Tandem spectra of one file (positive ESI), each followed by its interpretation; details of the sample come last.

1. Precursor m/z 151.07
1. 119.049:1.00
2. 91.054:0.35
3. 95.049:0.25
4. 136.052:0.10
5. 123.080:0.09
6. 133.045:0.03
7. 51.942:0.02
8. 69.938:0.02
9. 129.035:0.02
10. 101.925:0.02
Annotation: No confident match or formula. Retention 5.3 min.

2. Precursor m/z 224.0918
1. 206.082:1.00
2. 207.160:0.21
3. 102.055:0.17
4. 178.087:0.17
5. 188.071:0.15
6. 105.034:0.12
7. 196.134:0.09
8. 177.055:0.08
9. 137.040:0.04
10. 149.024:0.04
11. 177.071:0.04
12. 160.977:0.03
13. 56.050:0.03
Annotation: No confident match or formula. Retention 5.7 min.

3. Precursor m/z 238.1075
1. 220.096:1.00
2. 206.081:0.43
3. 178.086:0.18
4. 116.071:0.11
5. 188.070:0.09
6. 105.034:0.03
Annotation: Fragments with one fitting formula: 116.071 C5H10NO2+. Retention 7.5 min.

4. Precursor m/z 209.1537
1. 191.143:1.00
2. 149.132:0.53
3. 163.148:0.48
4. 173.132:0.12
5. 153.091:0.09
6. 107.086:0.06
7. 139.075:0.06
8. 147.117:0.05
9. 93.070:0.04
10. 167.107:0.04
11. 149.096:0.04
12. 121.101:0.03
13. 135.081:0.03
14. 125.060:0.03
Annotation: Fragments with one fitting formula: 163.148 C12H19+, 153.091 C9H13O2+, 149.132 C11H17+, 147.117 C11H15+, 139.075 C8H11O2+, 107.086 C8H11+. Retention 14.2 min.

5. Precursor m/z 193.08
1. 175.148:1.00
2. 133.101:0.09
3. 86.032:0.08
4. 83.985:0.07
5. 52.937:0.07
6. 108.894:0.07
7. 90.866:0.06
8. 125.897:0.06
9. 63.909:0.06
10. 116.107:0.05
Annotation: Fragments with one fitting formula: 133.101 C10H13+. Retention 14.8 min.

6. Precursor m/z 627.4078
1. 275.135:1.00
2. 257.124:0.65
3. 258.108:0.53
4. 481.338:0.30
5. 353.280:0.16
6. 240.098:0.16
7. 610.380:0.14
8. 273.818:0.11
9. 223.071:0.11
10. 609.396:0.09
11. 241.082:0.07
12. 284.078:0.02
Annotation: Not annotated. Retention 18.9 min.

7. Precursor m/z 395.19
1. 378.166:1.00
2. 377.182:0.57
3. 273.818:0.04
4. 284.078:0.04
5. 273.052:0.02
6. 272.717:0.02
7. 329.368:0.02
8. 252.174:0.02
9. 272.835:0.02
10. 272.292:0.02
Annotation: Not annotated. Retention 20.4 min.

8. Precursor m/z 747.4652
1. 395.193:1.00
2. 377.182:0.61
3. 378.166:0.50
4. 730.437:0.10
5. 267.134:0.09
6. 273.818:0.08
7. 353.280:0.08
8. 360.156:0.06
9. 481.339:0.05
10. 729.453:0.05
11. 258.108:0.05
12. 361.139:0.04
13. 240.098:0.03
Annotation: No confident match or formula. Retention 20.5 min.

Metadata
Organism listed for the study: Bacteria
Acquired on: LTQ Orbitrap
Preparation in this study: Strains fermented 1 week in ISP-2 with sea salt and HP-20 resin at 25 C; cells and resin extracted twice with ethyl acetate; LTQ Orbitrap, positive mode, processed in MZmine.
Sample: medium: ISP-2 broth with sea salt; material: fermentation extract (cells and resin, ethyl acetate); strain: isolate KP077; method: LTQ Orbitrap positive mode
Project: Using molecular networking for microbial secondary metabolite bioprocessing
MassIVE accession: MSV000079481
